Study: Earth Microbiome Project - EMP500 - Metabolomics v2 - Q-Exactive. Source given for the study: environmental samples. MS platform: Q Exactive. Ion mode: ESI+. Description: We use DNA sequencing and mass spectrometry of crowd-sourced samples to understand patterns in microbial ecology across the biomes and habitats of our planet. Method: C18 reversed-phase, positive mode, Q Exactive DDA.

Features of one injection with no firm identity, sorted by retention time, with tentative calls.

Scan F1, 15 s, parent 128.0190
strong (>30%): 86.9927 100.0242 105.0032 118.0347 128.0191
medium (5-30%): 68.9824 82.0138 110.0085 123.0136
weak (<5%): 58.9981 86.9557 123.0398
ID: Probably not a sample metabolite as such: magnesium adduct ion, MgC3H6NO3+. Confidence 0.73.

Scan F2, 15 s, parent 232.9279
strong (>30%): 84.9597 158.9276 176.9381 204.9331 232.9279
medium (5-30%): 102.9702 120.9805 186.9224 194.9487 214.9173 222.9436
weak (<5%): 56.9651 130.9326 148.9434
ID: Reads as inorganic or metal-containing ion. Confidence 0.80.

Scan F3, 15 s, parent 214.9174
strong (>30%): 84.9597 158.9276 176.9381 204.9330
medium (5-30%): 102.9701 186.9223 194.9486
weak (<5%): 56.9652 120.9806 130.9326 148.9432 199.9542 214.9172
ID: Reads as inorganic or metal-containing ion. Confidence 0.80.

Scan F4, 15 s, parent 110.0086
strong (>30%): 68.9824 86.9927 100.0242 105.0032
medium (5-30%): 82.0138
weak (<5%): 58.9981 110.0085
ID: Probably not a sample metabolite as such: magnesium adduct ion, MgC3H4NO2+. Confidence 0.97.

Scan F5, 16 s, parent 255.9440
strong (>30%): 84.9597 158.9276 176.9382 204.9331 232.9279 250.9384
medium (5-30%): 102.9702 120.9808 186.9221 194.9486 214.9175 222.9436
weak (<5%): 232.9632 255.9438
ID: Reads as inorganic or metal-containing ion. Confidence 0.80.

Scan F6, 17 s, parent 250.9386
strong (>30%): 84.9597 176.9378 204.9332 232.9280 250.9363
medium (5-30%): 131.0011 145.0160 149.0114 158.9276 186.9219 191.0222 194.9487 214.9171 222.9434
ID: Reads as inorganic or metal-containing ion. Confidence 0.80.

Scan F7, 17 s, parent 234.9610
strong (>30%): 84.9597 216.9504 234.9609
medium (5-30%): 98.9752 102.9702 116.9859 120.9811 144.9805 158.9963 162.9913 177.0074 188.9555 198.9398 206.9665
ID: Reads as inorganic or metal-containing ion. Confidence 0.80.

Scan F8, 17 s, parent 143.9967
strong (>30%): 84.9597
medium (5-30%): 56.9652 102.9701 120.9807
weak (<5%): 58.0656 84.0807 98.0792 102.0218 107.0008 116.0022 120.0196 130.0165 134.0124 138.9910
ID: Reads as inorganic or metal-containing ion. Confidence 0.80.

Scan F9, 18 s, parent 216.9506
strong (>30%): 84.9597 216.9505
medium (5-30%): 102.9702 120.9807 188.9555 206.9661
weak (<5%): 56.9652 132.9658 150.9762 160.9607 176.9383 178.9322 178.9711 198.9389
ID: Reads as inorganic or metal-containing ion. Confidence 0.80.

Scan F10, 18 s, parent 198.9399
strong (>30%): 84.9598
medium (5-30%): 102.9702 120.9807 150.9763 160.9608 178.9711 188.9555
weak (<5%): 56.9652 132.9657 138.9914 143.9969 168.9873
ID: Reads as inorganic or metal-containing ion. Confidence 0.80.

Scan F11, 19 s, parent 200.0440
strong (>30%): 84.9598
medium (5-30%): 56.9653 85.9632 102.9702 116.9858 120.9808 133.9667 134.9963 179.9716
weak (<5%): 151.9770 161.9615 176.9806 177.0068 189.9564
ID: Probably not a sample metabolite as such: calcium adduct ion, CaC4H13N2O3Na+. Confidence 0.65.

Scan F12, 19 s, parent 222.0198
strong (>30%): 222.0196 [precursor]
medium (5-30%): 86.0964 [C5H12N+] 162.9460 [C2H4KO4S+ (C3H9N lost)]
weak (<5%): 84.9597 102.9701 163.0746 166.0096
ID: [M+K]+ of C5H13NO4S; best candidate, uncertain: choline sulfate, C[N+](C)(C)CCOS(=O)(=O)[O-]. Confidence 0.70.
Chance of each structure for C5H13NO4S [M+K]+: choline sulfate, C[N+](C)(C)CCOS(=O)(=O)[O-] (70%) | other (30%)

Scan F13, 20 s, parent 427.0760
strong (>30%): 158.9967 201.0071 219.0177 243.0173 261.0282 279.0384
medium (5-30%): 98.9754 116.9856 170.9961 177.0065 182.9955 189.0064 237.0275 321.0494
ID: Reads as metal adduct ion. Confidence 0.58.

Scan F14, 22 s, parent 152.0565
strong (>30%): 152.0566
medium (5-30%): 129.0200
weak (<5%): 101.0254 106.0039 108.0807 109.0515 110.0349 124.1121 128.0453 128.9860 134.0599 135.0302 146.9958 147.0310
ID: The ion is C5H6N5O+.

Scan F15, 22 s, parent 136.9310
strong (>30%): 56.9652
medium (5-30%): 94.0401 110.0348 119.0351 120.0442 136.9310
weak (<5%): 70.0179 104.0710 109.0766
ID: Neutral losses: HPO3 to 56.9652.

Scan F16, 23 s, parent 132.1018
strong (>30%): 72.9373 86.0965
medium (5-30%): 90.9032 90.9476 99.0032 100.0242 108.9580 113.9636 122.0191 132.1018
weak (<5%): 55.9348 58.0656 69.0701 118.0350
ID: Tentatively Leucine, CC(C)CC(N)C(=O)O or a related isomer (C6H13NO2, [M+H]+).

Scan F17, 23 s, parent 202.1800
strong (>30%): 102.0913 [C5H12NO+] 202.1799 [precursor]
medium (5-30%): 62.0603 [C2H8NO+]
weak (<5%): 72.0809 [C4H10N+] 85.0645 [C5H9O+] 123.1168 [C9H15+ (C2H9NO2 lost)] 158.9865 164.8284 190.9495
ID: Likely 4-Hydroxy-1-(2-hydroxyethyl)-2,2,6,6-tetramethylpiperidine, CC1(C)CC(O)CC(C)(C)N1CCO (C11H23NO2, [M+H]+). Confidence 0.78.
Chance of each structure for C11H23NO2 [M+H]+: 4-Hydroxy-1-(2-hydroxyethyl)-2,2,6,6-tetramethylpiperidine, CC1(C)CC(O)CC(C)(C)N1CCO (78%) | 1-(2-hydroxyethyl)-2,2,5,6-tetramethylpiperidin-4-ol, CC1C(O)CC(C)(C)N(CCO)C1C (4%) | 1-(2-hydroxyethyl)-2,2,5,5-tetramethylpiperidin-4-ol, CC1(C)CN(CCO)C(C)(C)CC1O (4%) | other (14%)

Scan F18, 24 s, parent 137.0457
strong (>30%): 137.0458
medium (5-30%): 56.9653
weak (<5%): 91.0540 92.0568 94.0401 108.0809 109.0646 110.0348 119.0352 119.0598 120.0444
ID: Likely formula C5H4N4O ([M+H]+, ion C5H5N4O+).

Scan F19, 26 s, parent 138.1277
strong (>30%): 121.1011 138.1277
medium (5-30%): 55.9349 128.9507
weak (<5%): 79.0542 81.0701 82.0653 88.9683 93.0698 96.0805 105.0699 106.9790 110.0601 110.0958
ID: The ion is C9H16N+.

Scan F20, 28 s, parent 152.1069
strong (>30%): 152.1069 [precursor]
medium (5-30%): 124.1120 [C8H14N+ (CO lost)]
weak (<5%): 59.0733 107.0854 [C8H11+ (CH3NO lost)] 109.0515 [C6H7NO+•] 110.0347 110.0965 [C7H12N+ (C2H2O lost)] 124.0758 [C7H10NO+ (C2H4 lost)] 128.0457 128.9869 129.0208 134.0597 135.0301
ID: Best ion formula, uncertain: C9H14NO+. Confidence 0.76.

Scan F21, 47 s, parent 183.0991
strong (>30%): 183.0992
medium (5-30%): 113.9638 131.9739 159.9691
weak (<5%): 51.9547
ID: Reads as inorganic or metal-containing ion. This scan alone may not settle the call. Confidence 0.78.

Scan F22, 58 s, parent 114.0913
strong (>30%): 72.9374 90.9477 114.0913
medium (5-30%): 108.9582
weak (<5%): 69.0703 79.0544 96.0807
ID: Best ion formula, uncertain: C6H12NO+. Much of the strong signal is not assigned to this ion.

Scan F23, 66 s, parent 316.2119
strong (>30%): 216.1231 [C10H18NO4+] 316.2116 [precursor]
medium (5-30%): 85.0648 [C5H9O+] 115.0395 [C5H7O3+] 159.0653 [C7H11O4+] 176.0918 [C7H14NO4+]
ID: [M+H]+ of C16H29NO5; best candidate, uncertain: COC(=O)CCC(=O)OCCN1C(C)(C)CC(O)CC1(C)C. Confidence 0.65.
Chance of each structure for C16H29NO5 [M+H]+: COC(=O)CCC(=O)OCCN1C(C)(C)CC(O)CC1(C)C (65%) | C=C(CC(=O)OC)OOCCN1C(C)(C)CC(O)CC1(C)C (6%) | COC(=O)CCC(=O)OCCN1C(C)(C)CCC(O)C1(C)C (3%) | other (26%)

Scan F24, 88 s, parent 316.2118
strong (>30%): 216.1230 [C10H18NO4+] 316.2117 [precursor]
medium (5-30%): 85.0649 [C5H9O+] 99.0441 [C5H7O2+] 102.0912 [C5H12NO+] 159.0651 [C7H11O4+] 176.0918 [C7H14NO4+]
weak (<5%): 84.0812 101.9808 251.3017
ID: [M+H]+ of C16H29NO5; best candidate, uncertain: COC(=O)CCC(=O)OCCN1C(C)(C)CC(O)CC1(C)C. Confidence 0.65.
Chance of each structure for C16H29NO5 [M+H]+: COC(=O)CCC(=O)OCCN1C(C)(C)CC(O)CC1(C)C (65%) | C=C(CC(=O)OC)OOCCN1C(C)(C)CC(O)CC1(C)C (6%) | COC(=O)CCC(=O)OCCN1C(C)(C)CCC(O)C1(C)C (3%) | other (26%)

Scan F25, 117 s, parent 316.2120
strong (>30%): 102.0914 [C5H12NO+] 316.2116 [precursor]
medium (5-30%): 81.0700 [C6H9+] 115.0386 [C5H7O3+] 123.1171 [C9H15+]
weak (<5%): 60.0324 62.0604 [C2H8NO+] 73.0941 79.0885 116.9521 207.0347
ID: Likely formula C16H29NO5 ([M+H]+, ion C16H30NO5+). Likely class: Fatty Acyls. Confidence 0.89.
Chance of each structure for C16H29NO5 [M+H]+: COC(=O)CCC(=O)OCCN1C(C)(C)CC(O)CC1(C)C (11%) | CC1(C)CC(OC(=O)CCCC(=O)O)CC(C)(C)N1CCO (in silico) (3%) | COC(=O)CCC(=O)OC1CC(C)(C)N(CCO)C(C)(C)C1 (in silico) (3%) | other (83%)

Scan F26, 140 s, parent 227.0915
strong (>30%): 73.0287 [C3H5O2+] 140.0466 [C7H8O3+•] 155.0703 [C8H11O3+ (piece *c1cc(OC)c(O)c(OC)c1)] 181.0495 [C9H9O4+ (C2H6O lost)]
medium (5-30%): 55.0184 [C3H3O+] 90.9768 123.0441 [C7H7O2+] 209.0807 [C11H13O4+ (H2O lost)] 227.0902 [precursor]
weak (<5%): 67.0859 85.0291 106.8749 124.0324 181.0841
ID: Likely COc1cc(C(=O)CCO)cc(OC)c1O (C11H14O5, [M+H]+). Confidence 0.73.
Chance of each structure for C11H14O5 [M+H]+: COc1cc(C(=O)CCO)cc(OC)c1O (73%) | other (27%)

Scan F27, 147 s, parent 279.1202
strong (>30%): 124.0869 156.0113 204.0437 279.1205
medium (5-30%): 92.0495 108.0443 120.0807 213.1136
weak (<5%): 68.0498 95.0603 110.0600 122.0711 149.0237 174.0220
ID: Best ion formula, uncertain: C13H20NaO5+. Another ion of the same compound would help confirm this.

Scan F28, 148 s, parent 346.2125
strong (>30%): 124.0757 [C7H10NO+] 126.0912 [C7H12NO+] 150.0919 [C9H12NO+] 152.1071 [C9H14NO+] 176.1069 [C11H14NO+] 261.1606 [C15H21N2O2+ (C4H7NO lost)]
medium (5-30%): 138.0912 [C8H12NO+] 168.8505 178.1227 [C11H16NO+] 181.0731 275.8049 346.2148 [precursor]
ID: Best ion formula, uncertain: C19H28N3O3+. Confidence 0.60.

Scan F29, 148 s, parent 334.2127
strong (>30%): 86.0601 [C4H8NO+] 164.1070 [C10H14NO+] 249.1603 [C14H21N2O2+ (C4H7NO lost)] 334.2122 [precursor]
medium (5-30%): 239.8041
weak (<5%): 62.9246
ID: Likely formula C18H27N3O3 ([M+H]+, ion C18H28N3O3+). Confidence 0.82.
